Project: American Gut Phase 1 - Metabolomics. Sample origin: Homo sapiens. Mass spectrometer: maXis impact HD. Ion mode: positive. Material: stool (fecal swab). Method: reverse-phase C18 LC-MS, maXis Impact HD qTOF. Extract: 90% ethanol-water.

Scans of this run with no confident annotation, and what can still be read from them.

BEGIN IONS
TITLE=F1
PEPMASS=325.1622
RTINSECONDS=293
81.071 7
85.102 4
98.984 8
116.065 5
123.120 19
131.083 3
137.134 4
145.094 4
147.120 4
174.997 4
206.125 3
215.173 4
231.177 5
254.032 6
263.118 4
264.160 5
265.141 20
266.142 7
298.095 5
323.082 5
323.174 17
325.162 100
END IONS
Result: Ion formula probably C15H26NaO6+.

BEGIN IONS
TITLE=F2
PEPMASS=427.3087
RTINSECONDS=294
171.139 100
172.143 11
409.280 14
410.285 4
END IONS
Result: Small ions: 171.139 C10H19O2+. Candidate ion formulas, none certain: C22H43N4O2S+ (score 0.18, explains 56%).

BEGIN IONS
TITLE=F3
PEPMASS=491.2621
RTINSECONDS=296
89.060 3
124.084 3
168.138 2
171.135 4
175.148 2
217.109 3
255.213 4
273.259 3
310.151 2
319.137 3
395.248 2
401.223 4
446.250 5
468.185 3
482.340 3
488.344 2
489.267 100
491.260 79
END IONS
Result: Ion formula probably C25H40NaO8+. A better scan would help confirm this.
